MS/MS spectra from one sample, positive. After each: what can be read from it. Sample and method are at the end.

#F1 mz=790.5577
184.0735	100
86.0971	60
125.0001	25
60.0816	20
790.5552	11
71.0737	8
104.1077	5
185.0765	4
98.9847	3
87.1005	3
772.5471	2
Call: A weak lead: PC 34:2;O2, C42H80NO10P, [M+H]+. Elutes at 13.2 min.
Peak assignments: m/z 790.5552 C42H81NO10P+ (precursor); m/z 184.0735 C5H15NO4P+; m/z 125.0001 C2H6O4P+; m/z 104.1077 C5H14NO+; m/z 86.0971 C5H12N+; m/z 60.0816 C3H10N+

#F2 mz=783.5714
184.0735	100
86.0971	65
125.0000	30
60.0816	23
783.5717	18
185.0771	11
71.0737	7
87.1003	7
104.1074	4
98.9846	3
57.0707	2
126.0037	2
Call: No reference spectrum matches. Formula: undetermined. Fragments with one fitting formula: 86.0971 C5H12N+, 60.0816 C3H10N+. Elutes at 13.2 min.

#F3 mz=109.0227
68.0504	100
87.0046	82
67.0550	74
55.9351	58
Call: Reads as inorganic or metal-containing ion. This scan alone may not settle the call. Elutes at 13.2 min.

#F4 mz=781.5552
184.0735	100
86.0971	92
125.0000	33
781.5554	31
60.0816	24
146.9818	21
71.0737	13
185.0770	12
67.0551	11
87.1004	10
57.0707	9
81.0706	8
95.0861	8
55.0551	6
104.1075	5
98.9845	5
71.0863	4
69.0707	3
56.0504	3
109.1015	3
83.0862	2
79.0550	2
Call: Best ion formula, uncertain: C42H80NNaO8P+. What was isolated is the M+1 isotope of that ion. Elutes at 13.2 min.

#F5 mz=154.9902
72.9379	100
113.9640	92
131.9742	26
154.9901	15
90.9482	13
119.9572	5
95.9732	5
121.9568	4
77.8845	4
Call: Reads as inorganic or metal-containing ion. Elutes at 13.2 min.

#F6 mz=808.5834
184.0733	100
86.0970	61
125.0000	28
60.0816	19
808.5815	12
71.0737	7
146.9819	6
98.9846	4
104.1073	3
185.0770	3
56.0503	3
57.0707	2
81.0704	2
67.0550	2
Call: Best ion formula, uncertain: C44H84NNaO8P+. Elutes at 13.2 min.
Peak assignments: m/z 808.5815 C44H84NNaO8P+ (precursor); m/z 146.9819 C2H5NaO4P+; m/z 86.0970 C5H12N+; m/z 60.0816 C3H10N+

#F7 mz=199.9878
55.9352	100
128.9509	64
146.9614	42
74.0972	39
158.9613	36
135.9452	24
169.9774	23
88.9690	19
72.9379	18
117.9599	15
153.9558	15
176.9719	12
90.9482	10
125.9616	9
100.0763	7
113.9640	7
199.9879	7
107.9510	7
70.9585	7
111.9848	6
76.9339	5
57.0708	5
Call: Reads as inorganic or metal-containing ion. Elutes at 13.2 min.

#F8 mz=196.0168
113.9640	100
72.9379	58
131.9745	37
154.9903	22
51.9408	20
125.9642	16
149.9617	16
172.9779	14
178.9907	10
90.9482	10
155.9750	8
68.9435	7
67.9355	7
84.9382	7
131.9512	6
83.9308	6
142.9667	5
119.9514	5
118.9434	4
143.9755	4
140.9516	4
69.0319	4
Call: Reads as inorganic or metal-containing ion. Elutes at 13.3 min.

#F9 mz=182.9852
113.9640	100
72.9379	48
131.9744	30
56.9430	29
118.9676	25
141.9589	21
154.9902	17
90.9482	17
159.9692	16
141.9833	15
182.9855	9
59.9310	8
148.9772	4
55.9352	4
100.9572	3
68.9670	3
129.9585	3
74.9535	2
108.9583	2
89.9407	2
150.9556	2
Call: Reads as inorganic or metal-containing ion. Elutes at 13.3 min.

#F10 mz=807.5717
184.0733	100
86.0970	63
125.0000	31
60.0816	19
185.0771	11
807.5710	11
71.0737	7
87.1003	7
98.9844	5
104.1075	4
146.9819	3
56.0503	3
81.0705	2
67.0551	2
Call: Likely the lipid PC 38:6 (C46H80NO8P, [M+H]+). What was isolated is the M+1 isotope of that ion. Elutes at 13.3 min.

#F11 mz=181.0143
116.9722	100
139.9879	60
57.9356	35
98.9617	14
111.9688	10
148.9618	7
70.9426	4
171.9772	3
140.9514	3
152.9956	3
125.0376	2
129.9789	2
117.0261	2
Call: Reads as inorganic or metal-containing ion. Elutes at 13.3 min.

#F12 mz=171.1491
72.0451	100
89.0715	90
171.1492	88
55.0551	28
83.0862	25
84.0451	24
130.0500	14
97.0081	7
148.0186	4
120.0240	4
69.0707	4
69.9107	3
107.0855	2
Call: [M+H]+ of C9H18N2O; best candidate, uncertain: 3-Cyclohexyl-1,1-dimethylurea, CN(C)C(=O)NC1CCCCC1. Elutes at 13.3 min.
Peak assignments: m/z 171.1492 C9H19N2O+ (precursor); m/z 89.0715 C3H9N2O+ loss of C6H10; m/z 84.0451 C4H6NO+ loss of C5H13N; m/z 83.0862 C6H11+ loss of C3H8N2O; m/z 72.0451 C3H6NO+ loss of C6H13N; m/z 55.0551 C4H7+
Possible structures for C9H18N2O [M+H]+ (probability): 3-Cyclohexyl-1,1-dimethylurea, CN(C)C(=O)NC1CCCCC1: 54%; none of these: 46%

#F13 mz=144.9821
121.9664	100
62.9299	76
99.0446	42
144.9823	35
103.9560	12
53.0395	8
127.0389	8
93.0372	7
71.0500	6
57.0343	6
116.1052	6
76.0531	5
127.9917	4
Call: Reads as inorganic or metal-containing ion. This scan alone may not settle the call. Elutes at 13.3 min.

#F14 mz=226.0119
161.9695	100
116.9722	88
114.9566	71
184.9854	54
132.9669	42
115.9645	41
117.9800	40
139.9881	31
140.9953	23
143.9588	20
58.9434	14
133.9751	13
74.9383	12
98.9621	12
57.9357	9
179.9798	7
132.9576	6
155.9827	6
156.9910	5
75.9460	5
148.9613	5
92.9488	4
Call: Reads as inorganic or metal-containing ion. Elutes at 13.3 min.

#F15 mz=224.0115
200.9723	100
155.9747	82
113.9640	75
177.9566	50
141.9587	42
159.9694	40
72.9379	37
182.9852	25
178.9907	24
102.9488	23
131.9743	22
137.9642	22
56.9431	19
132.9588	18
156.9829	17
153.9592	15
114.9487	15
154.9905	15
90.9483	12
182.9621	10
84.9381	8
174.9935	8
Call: Reads as inorganic or metal-containing ion. Elutes at 13.3 min.

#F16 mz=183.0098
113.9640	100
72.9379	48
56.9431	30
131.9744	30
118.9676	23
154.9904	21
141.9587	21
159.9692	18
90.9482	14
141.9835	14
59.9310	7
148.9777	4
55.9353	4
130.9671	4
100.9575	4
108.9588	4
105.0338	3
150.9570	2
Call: Reads as inorganic or metal-containing ion. Elutes at 13.3 min.

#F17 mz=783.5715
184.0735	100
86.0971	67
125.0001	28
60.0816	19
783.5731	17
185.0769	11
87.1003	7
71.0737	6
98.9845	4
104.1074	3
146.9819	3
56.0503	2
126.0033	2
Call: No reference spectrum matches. Formula: undetermined. Fragments with one fitting formula: 86.0971 C5H12N+, 60.0816 C3H10N+. Elutes at 13.3 min.

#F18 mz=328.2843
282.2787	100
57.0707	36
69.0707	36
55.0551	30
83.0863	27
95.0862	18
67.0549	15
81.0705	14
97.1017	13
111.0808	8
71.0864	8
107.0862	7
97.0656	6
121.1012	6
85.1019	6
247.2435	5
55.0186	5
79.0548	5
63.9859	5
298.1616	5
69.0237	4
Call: Composition C19H38NO3+; not identified further. Elutes at 13.3 min.
Peak assignments: m/z 247.2435 C18H31+ loss of CH7NO3; m/z 121.1012 C9H13+; m/z 111.0808 C7H11O+; m/z 107.0862 C8H11+; m/z 97.1017 C7H13+; m/z 97.0656 C6H9O+; m/z 95.0862 C7H11+; m/z 85.1019 C6H13+; m/z 83.0863 C6H11+; m/z 81.0705 C6H9+; m/z 79.0548 C6H7+; m/z 71.0864 C5H11+; m/z 69.0707 C5H9+; m/z 67.0549 C5H7+; m/z 57.0707 C4H9+; m/z 55.0551 C4H7+; m/z 55.0186 C3H3O+

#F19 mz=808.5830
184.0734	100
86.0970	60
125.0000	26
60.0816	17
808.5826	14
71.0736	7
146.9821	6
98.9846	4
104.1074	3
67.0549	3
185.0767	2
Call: Best ion formula, uncertain: C44H84NNaO8P+. Likely class: Glycerophospholipids. Elutes at 13.3 min.
Peak assignments: m/z 808.5826 C44H84NNaO8P+ (precursor); m/z 146.9821 C2H5NaO4P+; m/z 86.0970 C5H12N+; m/z 60.0816 C3H10N+

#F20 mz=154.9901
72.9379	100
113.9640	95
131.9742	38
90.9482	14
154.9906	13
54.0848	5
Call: Reads as inorganic or metal-containing ion. Elutes at 13.3 min.

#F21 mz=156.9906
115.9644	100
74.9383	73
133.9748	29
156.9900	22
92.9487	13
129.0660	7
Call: Reads as inorganic or metal-containing ion. Elutes at 13.3 min.

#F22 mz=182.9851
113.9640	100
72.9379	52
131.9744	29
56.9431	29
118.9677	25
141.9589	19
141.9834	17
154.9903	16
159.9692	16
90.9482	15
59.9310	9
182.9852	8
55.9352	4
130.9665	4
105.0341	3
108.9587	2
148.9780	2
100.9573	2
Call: Reads as inorganic or metal-containing ion. Elutes at 13.4 min.

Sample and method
Source: Mus musculus
MS platform: Q Exactive
Preparation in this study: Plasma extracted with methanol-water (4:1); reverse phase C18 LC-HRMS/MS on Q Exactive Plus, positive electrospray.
Extract: methanol-water (4:1)
Strain: C57Bl/6j
Treatment: prebiotic
Material: blood plasma
Health: healthy
Method: C18 positive, Q Exactive Plus
Project: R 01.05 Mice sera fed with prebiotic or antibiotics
